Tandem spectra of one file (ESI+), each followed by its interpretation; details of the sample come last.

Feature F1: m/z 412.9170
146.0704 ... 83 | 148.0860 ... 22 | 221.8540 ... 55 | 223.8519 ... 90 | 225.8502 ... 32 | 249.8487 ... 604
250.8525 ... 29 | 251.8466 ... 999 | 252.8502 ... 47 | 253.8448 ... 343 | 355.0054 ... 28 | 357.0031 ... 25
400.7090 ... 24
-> Reads as inorganic or metal-containing ion. Retention time: 361 s.

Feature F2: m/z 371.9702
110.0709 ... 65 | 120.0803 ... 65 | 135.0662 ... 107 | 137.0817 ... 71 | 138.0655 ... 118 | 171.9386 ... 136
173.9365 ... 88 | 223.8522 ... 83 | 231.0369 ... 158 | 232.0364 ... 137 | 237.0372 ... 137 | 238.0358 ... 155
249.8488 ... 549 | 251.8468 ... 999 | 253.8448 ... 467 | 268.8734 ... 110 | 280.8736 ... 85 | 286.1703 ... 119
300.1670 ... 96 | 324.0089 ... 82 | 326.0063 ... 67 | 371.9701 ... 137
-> Small ions: 120.0803 C8H10N+. Retention time: 362 s.

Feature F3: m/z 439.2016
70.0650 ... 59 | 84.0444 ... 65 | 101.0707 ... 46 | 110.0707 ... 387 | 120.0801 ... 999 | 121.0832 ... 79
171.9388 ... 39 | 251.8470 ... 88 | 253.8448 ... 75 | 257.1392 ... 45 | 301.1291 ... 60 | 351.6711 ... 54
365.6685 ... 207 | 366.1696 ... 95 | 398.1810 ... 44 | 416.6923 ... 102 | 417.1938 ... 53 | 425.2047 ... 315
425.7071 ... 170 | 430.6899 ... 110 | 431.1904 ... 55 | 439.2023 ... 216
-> Small ions: 120.0801 C8H10N+, 84.0444 C4H6NO+, 70.0650 C4H8N+. Possible markers: 120.0801 (phenylalanine immonium). Retention time: 362 s.

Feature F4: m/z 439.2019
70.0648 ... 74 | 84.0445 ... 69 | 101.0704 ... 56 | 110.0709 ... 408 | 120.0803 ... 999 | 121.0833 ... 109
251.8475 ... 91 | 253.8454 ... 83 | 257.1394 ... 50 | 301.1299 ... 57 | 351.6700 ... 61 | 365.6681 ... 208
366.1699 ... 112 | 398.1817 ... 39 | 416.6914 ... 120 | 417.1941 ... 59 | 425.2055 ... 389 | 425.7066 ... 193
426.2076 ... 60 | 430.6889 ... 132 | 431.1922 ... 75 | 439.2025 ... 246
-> Small ions: 120.0803 C8H10N+, 101.0704 C4H9N2O+, 84.0445 C4H6NO+, 70.0648 C4H8N+. Possible markers: 120.0803 (phenylalanine immonium). Retention time: 364 s.

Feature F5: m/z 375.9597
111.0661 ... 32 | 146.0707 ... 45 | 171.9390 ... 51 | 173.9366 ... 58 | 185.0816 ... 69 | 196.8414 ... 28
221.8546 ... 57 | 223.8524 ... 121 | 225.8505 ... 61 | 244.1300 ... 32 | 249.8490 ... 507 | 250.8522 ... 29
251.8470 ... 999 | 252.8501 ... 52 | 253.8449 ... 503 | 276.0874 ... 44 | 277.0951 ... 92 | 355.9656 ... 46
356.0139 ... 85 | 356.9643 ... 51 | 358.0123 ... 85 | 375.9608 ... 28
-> Reads as inorganic or metal-containing ion. Retention time: 369 s.

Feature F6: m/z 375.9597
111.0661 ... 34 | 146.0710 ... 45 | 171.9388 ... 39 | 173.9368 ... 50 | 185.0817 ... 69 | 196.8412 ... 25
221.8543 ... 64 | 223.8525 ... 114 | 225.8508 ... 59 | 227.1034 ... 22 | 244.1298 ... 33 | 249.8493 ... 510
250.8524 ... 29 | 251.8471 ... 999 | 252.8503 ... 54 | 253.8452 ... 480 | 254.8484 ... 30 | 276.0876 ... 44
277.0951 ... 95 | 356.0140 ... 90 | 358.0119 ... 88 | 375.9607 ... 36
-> Reads as inorganic or metal-containing ion. Retention time: 370 s.

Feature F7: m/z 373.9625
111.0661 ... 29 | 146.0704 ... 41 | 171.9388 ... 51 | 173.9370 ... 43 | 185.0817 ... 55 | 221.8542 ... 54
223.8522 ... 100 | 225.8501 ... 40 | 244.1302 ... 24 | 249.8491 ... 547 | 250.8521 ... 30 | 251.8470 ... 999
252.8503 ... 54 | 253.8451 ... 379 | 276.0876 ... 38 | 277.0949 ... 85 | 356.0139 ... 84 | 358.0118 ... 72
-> Reads as inorganic or metal-containing ion. Retention time: 371 s.

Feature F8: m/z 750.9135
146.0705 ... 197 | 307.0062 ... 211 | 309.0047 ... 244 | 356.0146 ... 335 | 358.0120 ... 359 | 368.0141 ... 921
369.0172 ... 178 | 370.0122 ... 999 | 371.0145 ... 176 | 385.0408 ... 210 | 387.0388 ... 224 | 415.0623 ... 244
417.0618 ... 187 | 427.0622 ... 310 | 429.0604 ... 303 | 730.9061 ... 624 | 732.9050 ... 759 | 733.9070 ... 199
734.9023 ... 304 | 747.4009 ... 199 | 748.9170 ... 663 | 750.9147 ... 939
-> Precursor loses H2O to 732.9050, HF to 730.9061. Retention time: 371 s.

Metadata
Organism or sample type: Stylissa (sponge)
Preparation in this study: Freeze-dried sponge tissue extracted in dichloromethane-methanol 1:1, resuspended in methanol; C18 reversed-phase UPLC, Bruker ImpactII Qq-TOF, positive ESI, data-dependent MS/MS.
Extract: dichloromethane-methanol (1:1)
Method: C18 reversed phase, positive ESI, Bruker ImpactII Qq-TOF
Material: frozen sponge tissue
Setting: Guam
Study: Mass spec data for marine sponges of disparate phylogeny
